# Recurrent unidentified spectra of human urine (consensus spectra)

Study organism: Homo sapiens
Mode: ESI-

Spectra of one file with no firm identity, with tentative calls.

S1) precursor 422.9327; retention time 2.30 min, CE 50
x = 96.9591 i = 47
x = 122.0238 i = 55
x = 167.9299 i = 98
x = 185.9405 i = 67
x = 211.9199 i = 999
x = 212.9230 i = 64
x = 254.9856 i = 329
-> Reads as inorganic or metal-containing ion.

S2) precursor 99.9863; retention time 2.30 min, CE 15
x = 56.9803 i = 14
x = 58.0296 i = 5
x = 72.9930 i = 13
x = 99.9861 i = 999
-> Ion C3H2NOS-, likely [M-H]- of C3H3NOS; structure open.

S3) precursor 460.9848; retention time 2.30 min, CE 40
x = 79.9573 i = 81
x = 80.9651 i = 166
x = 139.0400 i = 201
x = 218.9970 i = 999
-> Ranked ion formulas (unconfirmed): C16H13O12S2- (100% of fragment height). Top candidate: [M-H]- of C16H14O12S2. If C16H13O12S2-: fragment formulas: 218.9970 C7H7O6S-, 139.0400 C7H7O3-, 80.9651 HO3S-.

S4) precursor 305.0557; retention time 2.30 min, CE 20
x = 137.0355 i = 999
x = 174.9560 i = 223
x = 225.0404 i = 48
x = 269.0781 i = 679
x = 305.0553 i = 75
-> Ion C11H14ClN2O6-, likely [M+Cl]- of C11H14N2O6; structure open. This ion alone may not settle the call.
Fragment ions: m/z 305.0553 C11H14ClN2O6- precursor; m/z 269.0781 C11H13N2O6-; m/z 225.0404 C10H9O6-; m/z 174.9560 C4ClN2O4-; m/z 137.0355 C6H5N2O2-

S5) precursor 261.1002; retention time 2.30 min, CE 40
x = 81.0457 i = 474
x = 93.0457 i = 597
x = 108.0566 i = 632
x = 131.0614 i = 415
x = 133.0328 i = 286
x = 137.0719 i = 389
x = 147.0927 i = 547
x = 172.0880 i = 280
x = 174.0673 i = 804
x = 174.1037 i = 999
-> Ranked ion formulas (unconfirmed): C12H13N4O3- (92% of fragment height). If C12H13N4O3-: fragment formulas: 174.1037 C10H12N3-, 174.0673 C9H8N3O-, 172.0880 C10H10N3-, 147.0927 C9H11N2-, 137.0719 C7H9N2O-, 131.0614 C8H7N2-, 108.0566 C5H6N3-, 93.0457 C5H5N2-, 81.0457 C4H5N2-.

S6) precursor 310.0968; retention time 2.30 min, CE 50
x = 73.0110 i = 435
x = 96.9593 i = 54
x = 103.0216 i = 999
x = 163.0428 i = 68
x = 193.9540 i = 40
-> Ranked ion formulas (unconfirmed): C11H20NO7S- (88% of fragment height). If C11H20NO7S-: fragments: 163.0428 C6H11O3S-, 103.0216 C4H7OS-, 96.9593 HO4S-, 73.0110 C3H5S-.

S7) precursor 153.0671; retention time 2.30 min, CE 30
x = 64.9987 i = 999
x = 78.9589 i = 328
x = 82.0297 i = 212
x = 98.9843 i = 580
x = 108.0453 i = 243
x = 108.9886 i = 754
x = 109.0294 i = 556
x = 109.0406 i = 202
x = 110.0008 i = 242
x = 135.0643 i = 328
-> Ion formula probably C7H9N2O2-. A better scan would help confirm this.

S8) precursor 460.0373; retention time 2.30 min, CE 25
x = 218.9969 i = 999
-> No annotation.

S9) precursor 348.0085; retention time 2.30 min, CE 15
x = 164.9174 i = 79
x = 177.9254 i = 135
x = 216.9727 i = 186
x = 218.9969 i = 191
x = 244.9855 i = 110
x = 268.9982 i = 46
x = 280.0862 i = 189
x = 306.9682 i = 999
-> Reads as inorganic or metal-containing ion.

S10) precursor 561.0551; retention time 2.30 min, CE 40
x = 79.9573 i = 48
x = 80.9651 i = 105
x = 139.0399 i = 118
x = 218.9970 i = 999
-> Ranked ion formulas (unconfirmed): C21H21O16S- (95% of fragment height).

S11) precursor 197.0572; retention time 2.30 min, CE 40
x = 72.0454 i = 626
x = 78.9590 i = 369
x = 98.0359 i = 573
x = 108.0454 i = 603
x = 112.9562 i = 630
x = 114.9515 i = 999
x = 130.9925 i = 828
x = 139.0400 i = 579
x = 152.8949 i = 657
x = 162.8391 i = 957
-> Ion formula probably C8H9N2O4-.

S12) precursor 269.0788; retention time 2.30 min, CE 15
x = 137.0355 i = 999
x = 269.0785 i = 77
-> Ion C11H13N2O6-, likely [M-H]- of C11H14N2O6; structure open. A better scan would help confirm this.
Fragment ions: m/z 269.0785 C11H13N2O6- precursor; m/z 137.0355 C6H5N2O2-

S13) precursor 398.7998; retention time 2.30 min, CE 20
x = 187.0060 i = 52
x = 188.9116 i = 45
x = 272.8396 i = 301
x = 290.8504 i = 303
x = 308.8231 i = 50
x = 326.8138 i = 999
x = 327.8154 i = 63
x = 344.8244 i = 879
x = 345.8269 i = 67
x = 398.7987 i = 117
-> Reads as inorganic or metal-containing ion.

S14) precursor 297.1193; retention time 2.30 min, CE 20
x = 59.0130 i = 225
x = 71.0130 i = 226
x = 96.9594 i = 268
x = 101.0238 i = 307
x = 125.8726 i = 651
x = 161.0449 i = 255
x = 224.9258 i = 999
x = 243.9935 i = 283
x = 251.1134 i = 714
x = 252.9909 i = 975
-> Ion formula probably C11H21O9-.

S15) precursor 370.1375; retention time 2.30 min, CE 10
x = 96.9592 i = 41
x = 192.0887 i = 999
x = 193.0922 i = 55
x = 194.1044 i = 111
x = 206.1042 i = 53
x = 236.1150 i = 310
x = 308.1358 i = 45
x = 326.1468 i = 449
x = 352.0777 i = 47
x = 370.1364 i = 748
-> Mass differences fit CO2 to 326.1468, C6H8O6 to 194.1044. Ranked ion formulas (unconfirmed): C14H28NO6S2- (84% of fragment height). Top candidate: [M-H]- of C14H29NO6S2. If C14H28NO6S2-: main product ions: 326.1468 C13H28NO4S2-, 308.1358 C13H26NO3S2-, 96.9592 HO4S-.
